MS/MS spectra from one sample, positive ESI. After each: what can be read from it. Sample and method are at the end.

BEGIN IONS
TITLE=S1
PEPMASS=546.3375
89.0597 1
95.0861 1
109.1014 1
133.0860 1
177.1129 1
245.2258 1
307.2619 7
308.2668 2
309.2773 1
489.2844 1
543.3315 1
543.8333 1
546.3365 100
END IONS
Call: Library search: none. Formula: undetermined. Low-mass fragments fit 133.0860 C6H13O3+, 109.1014 C8H13+, 89.0597 C4H9O2+. Possible markers: 133.0860 (polyethylene glycol unit), 89.0597 (polyethylene glycol unit). tR 6.7 min.

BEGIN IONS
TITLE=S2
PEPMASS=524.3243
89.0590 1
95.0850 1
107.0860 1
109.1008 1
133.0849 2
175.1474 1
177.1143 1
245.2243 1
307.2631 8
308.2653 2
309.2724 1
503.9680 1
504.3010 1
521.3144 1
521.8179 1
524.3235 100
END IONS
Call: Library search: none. Formula: undetermined. Low-mass fragments fit 109.1008 C8H13+, 107.0860 C8H11+, 95.0850 C7H11+, 89.0590 C4H9O2+. Possible markers: 89.0590 (polyethylene glycol unit). tR 6.7 min.

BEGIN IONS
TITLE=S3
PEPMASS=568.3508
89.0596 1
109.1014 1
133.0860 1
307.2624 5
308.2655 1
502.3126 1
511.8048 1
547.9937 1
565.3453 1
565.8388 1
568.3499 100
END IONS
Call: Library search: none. Formula: undetermined. Low-mass fragments fit 133.0860 C6H13O3+, 109.1014 C8H13+, 89.0596 C4H9O2+. Possible markers: 133.0860 (polyethylene glycol unit). tR 6.7 min.

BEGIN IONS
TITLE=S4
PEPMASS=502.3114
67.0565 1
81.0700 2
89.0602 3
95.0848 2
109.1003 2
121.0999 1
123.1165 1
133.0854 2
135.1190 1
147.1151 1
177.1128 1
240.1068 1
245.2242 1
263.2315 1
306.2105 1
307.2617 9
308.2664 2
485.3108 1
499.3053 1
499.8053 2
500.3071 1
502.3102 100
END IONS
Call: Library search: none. Formula: undetermined. Low-mass fragments fit 133.0854 C6H13O3+, 123.1165 C9H15+, 95.0848 C7H11+, 89.0602 C4H9O2+, 81.0700 C6H9+. Possible markers: 133.0854 (polyethylene glycol unit), 89.0602 (polyethylene glycol unit). tR 6.7 min.

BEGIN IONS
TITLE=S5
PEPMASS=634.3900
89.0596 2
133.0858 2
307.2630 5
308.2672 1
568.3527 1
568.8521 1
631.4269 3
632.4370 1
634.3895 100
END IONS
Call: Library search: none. Formula: undetermined. Low-mass fragments fit 133.0858 C6H13O3+, 89.0596 C4H9O2+. Possible markers: 133.0858 (polyethylene glycol unit), 89.0596 (polyethylene glycol unit). tR 6.8 min.

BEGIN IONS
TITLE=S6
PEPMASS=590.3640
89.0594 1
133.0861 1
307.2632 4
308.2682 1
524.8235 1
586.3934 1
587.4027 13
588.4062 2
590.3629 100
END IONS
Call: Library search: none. Formula: undetermined. Low-mass fragments fit 133.0861 C6H13O3+, 89.0594 C4H9O2+. tR 6.8 min.

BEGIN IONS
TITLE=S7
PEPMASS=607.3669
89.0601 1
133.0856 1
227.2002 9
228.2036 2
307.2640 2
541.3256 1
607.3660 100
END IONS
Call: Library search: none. Formula: undetermined. Low-mass fragments fit 133.0856 C6H13O3+, 89.0601 C4H9O2+. tR 6.8 min.

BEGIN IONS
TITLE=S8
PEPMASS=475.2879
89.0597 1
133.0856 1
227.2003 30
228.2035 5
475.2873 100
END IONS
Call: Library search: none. Ranked ion formulas (unconfirmed): C22H44NaO9+ (score 0.16, explains 67%); C28H43O4S+ (score 0.16, explains 62%). tR 6.9 min.

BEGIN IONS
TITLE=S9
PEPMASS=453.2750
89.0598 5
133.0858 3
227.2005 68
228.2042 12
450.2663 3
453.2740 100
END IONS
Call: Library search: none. Ranked ion formulas (unconfirmed): C27H37N2O4+ (score 0.24, explains 58%). Low-mass fragments fit 89.0598 C4H9O2+. tR 6.9 min.

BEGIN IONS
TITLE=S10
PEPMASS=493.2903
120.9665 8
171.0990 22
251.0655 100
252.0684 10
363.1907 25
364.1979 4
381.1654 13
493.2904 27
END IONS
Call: Ion C22H47NaO8P+, likely [M+Na]+ of C22H47O8P; structure open. tR 7.0 min.
Fragment ions: m/z 171.0990 C7H16NaO3+ | m/z 251.0655 C7H17NaO6P+ | m/z 363.1907 C15H33NaO6P+ loss of C7H14O2 | m/z 381.1654 C14H31NaO8P+ loss of C8H16 | m/z 493.2904 C22H47NaO8P+ (precursor)

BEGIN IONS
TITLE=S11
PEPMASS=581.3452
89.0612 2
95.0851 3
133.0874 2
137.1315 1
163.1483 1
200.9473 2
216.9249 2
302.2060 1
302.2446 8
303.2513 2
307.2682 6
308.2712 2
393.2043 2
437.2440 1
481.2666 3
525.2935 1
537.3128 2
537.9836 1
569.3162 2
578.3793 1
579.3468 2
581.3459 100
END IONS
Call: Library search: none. Formula: undetermined. Low-mass fragments fit 163.1483 C12H19+, 95.0851 C7H11+. tR 7.5 min.

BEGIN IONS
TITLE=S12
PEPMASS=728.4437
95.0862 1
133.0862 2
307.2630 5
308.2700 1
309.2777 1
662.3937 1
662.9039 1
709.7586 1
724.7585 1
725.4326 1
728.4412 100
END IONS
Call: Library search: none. Ranked ion formulas (unconfirmed): C34H66NO15+ (score 0.11, explains 59%). Low-mass fragments fit 133.0862 C6H13O3+. Possible markers: 133.0862 (polyethylene glycol unit). tR 7.5 min.

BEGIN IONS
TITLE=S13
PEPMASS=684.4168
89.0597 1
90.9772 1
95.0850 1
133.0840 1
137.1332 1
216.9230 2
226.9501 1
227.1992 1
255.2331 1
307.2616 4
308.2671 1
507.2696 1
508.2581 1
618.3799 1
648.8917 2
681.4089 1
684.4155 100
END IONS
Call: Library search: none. Formula: undetermined. Low-mass fragments fit 95.0850 C7H11+, 89.0597 C4H9O2+. Possible markers: 89.0597 (polyethylene glycol unit). tR 7.5 min.

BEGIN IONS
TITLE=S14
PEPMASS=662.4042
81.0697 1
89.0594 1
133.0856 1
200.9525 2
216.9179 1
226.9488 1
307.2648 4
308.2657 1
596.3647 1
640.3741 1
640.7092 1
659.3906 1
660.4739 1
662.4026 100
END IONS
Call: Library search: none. Formula: undetermined. Low-mass fragments fit 133.0856 C6H13O3+, 89.0594 C4H9O2+, 81.0697 C6H9+. Possible markers: 133.0856 (polyethylene glycol unit), 89.0594 (polyethylene glycol unit). tR 7.6 min.

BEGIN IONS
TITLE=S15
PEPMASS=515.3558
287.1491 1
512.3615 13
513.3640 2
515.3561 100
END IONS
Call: Best ion formula, uncertain: C26H52NaO8+. This scan alone may not settle the call. tR 7.7 min.

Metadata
Source given for the study: Marine Sediment
Instrument: impact
Material: marine reef sediment
Extract: 50% methanol
Method: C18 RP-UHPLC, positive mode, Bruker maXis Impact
Dataset: SEED Sediment Samples Dec 2018
Repository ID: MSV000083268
